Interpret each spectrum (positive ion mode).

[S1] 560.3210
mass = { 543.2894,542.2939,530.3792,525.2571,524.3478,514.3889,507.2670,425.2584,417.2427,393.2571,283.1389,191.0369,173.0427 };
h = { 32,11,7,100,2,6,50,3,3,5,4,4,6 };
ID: Ion formula probably C31H46NO8+. This scan alone may not settle the call. Some main peaks are unassigned, so the spectrum may be mixed. tR 755 s.

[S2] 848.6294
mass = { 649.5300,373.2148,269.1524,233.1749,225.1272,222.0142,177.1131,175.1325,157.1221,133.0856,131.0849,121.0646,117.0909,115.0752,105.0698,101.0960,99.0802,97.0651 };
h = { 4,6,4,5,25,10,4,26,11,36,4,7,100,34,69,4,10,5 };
ion = ["","C26H29O2+","C18H21O2+","C12H25O4+","C16H17O+","","","C9H19O3+","C9H17O2+","C6H13O3+","","C8H9O+","C6H13O2+","C6H11O2+","C8H9+","","C6H11O+","C6H9O+"]
ID: Likely CC(O)COC(C)COC(C)COC(C)COC(C)COC(C)COC(C)COC(C)COC(C)COC(C)COC(C)COC(C)COC(C)COC(C)CO (C42H86O15, [M+NH4]+). Class: Organooxygen compounds. tR 766 s.
Possible structures for C42H86O15 [M+NH4]+ (probability): CC(O)COC(C)COC(C)COC(C)COC(C)COC(C)COC(C)COC(C)COC(C)COC(C)COC(C)COC(C)COC(C)COC(C)CO (0.71); OCCCOCCCOCCCOCCCOCCCOCCCOCCCOCCCOCCCOCCCOCCCOCCCOCCCOCCCO (0.05); none of these (0.24)

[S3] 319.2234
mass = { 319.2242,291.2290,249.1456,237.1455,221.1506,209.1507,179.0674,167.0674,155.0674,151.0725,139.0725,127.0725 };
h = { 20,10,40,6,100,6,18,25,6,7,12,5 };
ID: Formula candidates: C18H32NaO3+ (96% of fragment height). tR 806 s.

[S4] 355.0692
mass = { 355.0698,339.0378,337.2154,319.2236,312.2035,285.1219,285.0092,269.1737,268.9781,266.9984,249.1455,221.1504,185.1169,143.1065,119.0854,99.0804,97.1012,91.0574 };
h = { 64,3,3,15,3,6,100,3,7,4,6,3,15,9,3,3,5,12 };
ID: Likely siloxane background ion. tR 807 s.

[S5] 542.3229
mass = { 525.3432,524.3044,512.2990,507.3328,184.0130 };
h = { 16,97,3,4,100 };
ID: Ion formula probably C28H49NO7P+. tR 808 s.

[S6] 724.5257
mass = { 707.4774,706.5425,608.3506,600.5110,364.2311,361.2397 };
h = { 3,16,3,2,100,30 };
ion = ["","","","","","C25H31NO+•"]
ID: Ion formula C41H75NO7P+; adduct and structure open. This scan alone may not settle the call. tR 817 s.

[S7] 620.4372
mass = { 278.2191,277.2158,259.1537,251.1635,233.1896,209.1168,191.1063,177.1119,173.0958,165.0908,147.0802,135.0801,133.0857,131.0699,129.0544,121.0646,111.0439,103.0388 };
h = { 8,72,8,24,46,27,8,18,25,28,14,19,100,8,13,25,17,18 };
ion = ["","C18H29O2+","C13H23O5+","C15H23O3+","C16H25O+","C12H17O3+","C12H15O2+","C8H17O4+","C12H13O+","C10H13O2+","C10H11O+","C9H11O+","C6H13O3+","C6H11O3+","C6H9O3+","C8H9O+","C6H7O2+","C4H7O3+"]
ID: Tentatively CCCCCCCCc1ccc(OCCOCCOCCOCCOCCOCCOCCOCCOCCO)cc1 or a related isomer (C32H58O10, [M+NH4]+). tR 837 s.
Possible structures for C32H58O10 [M+NH4]+ (probability): Igepal CA, CC(C)(C)CC(C)(C)c1ccc(OCCOCCOCCOCCOCCOCCOCCOCCOCCO)cc1 (0.30); CCCCCCCCc1ccc(OCCOCCOCCOCCOCCOCCOCCOCCOCCO)cc1 (0.14); none of these (0.56)

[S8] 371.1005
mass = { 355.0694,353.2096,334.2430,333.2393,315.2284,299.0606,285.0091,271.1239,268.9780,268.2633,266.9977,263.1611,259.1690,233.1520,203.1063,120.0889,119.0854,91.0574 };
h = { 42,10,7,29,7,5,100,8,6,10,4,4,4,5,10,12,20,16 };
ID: Likely siloxane background ion. This scan alone may not settle the call. tR 864 s.

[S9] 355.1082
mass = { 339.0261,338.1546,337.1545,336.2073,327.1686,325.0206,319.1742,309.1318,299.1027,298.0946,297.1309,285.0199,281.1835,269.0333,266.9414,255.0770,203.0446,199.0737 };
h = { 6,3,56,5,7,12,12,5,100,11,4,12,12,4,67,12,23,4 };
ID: Ion formula probably C19H16FN2O4+. Some main peaks are unassigned, so the spectrum may be mixed. tR 867 s.

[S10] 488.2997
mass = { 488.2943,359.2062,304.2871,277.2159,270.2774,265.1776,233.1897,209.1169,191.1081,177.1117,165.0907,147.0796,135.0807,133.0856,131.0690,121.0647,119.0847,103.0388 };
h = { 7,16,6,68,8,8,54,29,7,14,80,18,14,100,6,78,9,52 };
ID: Fragments with one fitting formula: 135.0807 C9H11O+, 119.0847 C9H11+, 103.0388 C4H7O3+. tR 893 s.

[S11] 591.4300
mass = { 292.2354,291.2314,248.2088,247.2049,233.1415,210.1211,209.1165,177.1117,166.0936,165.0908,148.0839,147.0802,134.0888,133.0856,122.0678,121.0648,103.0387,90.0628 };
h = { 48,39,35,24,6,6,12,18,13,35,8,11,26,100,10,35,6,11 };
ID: Fragments with one fitting formula: 121.0648 C8H9O+, 103.0387 C4H7O3+. tR 898 s.

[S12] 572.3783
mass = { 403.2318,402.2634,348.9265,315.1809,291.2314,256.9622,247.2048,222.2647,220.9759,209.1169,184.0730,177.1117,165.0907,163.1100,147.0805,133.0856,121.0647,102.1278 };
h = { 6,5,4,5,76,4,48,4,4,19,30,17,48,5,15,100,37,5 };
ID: Formula candidates: C30H54NO9+ (79% of fragment height). Under C30H54NO9+: fragment formulas: 403.2318 C20H35O8+, 315.1809 C16H27O6+, 291.2314 C19H31O2+, 247.2048 C17H27O+, 209.1169 C12H17O3+, 177.1117 C8H17O4+, 165.0907 C10H13O2+, 147.0805 C10H11O+, 133.0856 C6H13O3+, 121.0647 C8H9O+, 102.1278 C6H16N+. tR 900 s.

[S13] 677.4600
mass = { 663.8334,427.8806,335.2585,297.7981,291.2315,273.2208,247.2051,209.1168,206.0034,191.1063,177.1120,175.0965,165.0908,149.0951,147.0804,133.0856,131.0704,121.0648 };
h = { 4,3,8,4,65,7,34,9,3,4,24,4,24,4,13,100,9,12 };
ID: Formula candidates: C39H65O9+ (86% of fragment height). The first would be C39H64O9 as [M+H]+. Under C39H65O9+: main product ions: 335.2585 C21H35O3+, 291.2315 C19H31O2+, 273.2208 C19H29O+, 247.2051 C17H27O+, 209.1168 C12H17O3+, 191.1063 C12H15O2+, 175.0965 C8H15O4+, 165.0908 C10H13O2+, 149.0951 C10H13O+, 147.0804 C10H11O+, 131.0704 C6H11O3+, 121.0648 C8H9O+. tR 916 s.

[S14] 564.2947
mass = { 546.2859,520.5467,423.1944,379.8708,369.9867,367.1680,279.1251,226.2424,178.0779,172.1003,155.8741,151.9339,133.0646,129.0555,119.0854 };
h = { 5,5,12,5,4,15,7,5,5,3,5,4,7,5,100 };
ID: Fragments with one fitting formula: 119.0854 C9H11+. tR 937 s.

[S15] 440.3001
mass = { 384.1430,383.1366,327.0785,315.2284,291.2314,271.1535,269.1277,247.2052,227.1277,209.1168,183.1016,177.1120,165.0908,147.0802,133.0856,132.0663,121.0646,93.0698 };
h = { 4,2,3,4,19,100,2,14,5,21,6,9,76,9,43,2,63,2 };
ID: Formula candidates: C24H42NO6+ (84% of fragment height). Under C24H42NO6+: fragment formulas: 291.2314 C19H31O2+, 271.1535 C14H23O5+, 247.2052 C17H27O+, 227.1277 C12H19O4+, 209.1168 C12H17O3+, 183.1016 C10H15O3+, 165.0908 C10H13O2+, 147.0802 C10H11O+, 121.0646 C8H9O+. tR 943 s.

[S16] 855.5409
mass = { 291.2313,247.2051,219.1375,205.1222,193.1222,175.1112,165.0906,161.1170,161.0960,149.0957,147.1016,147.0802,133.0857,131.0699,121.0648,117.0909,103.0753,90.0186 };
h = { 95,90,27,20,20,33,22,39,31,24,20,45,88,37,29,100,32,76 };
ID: Fragments with one fitting formula: 147.1016 C7H15O3+, 121.0648 C8H9O+. tR 945 s.

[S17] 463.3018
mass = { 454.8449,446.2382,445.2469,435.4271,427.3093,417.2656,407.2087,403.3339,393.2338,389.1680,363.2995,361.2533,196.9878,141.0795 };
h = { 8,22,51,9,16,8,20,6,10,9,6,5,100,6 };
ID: Ion formula probably C25H44NaO6+. This ion alone may not settle the call. tR 960 s.

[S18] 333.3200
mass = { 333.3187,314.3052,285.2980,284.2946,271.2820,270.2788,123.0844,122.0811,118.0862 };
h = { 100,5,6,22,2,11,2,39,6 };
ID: Fragments with one fitting formula: 122.0811 C4H12NO3+, 118.0862 C5H12NO2+. tR 967 s.

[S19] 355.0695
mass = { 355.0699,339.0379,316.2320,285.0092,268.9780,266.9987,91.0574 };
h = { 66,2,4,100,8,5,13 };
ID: Likely siloxane background ion. tR 977 s.

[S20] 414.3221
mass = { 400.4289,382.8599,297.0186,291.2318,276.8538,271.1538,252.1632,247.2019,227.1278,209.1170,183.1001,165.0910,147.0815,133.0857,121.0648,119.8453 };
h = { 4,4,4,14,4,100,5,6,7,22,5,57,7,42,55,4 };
ion = ["","","","","","C14H23O5+","","","C12H19O4+","C12H17O3+","","C10H13O2+","","","C8H9O+",""]
ID: Ion C23H44NO5+, likely [M+NH4]+ of C23H40O5; structure open. tR 979 s.
Possible structures for C23H40O5 [M+NH4]+ (probability): CCCCCCC(C)(C)c1ccc(OCCOCCOCCOCCO)cc1 (0.30); none of these (0.70)

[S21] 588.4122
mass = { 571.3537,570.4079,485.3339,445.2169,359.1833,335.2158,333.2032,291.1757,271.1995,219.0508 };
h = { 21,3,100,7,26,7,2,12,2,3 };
ion = ["","","C26H47NO7+•","","","","","C21H23O+","",""]
ID: Ion formula probably C31H58NO9+. This scan alone may not settle the call. tR 981 s.

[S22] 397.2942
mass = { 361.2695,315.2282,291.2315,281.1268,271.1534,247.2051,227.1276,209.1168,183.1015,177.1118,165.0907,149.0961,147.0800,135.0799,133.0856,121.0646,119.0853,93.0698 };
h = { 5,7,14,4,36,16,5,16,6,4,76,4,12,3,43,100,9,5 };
ion = ["","","C19H31O2+","","C14H23O5+","C17H27O+","C12H19O4+","C12H17O3+","C10H15O3+","","C10H13O2+","","C10H11O+","","","C8H9O+","C9H11+","C7H9+"]
ID: Tentatively nonoxynol 4, CCCCCCCCCc1ccc(OCCOCCOCCOCCO)cc1 or a related isomer (C23H40O5, [M+H]+). tR 984 s.
Possible structures for C23H40O5 [M+H]+ (probability): nonoxynol 4, CCCCCCCCCc1ccc(OCCOCCOCCOCCO)cc1 (0.08); CCCCCCC(C)(C)c1ccc(OCCOCCOCCOCCO)cc1 (0.06); none of these (0.86)

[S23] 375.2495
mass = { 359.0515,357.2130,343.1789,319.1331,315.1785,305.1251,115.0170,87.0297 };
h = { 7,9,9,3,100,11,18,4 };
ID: Ion formula probably C21H36NaO4+. This ion alone may not settle the call. Some main peaks are unassigned, so the spectrum may be mixed. tR 1012 s.

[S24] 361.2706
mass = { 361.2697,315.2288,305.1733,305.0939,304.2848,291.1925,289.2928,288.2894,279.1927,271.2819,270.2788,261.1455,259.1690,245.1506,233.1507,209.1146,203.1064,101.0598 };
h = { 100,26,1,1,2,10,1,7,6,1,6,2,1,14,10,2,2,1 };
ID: Mass differences fit C2H6O to 315.2288. Formula candidates: C21H38NaO3+ (63% of fragment height). tR 1027 s.

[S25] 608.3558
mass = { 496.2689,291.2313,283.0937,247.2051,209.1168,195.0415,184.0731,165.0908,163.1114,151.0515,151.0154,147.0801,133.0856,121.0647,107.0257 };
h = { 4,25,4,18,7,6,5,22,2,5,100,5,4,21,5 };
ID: Formula candidates: C29H55NO10P+ (100% of fragment height). tR 1033 s.

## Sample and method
Organism or sample type: Homo sapiens
Instrument: LTQ Orbitrap Velos
Preparation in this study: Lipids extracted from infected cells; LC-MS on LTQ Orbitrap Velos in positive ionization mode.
Sample metadata: material: cells; treatment: icSARS-CoV delta ORF6 mutant infection; strain: 2B4; dose: MOI 5; method: lipidomics, positive ionization, LTQ Orbitrap Velos; time: 60 h post-infection
Data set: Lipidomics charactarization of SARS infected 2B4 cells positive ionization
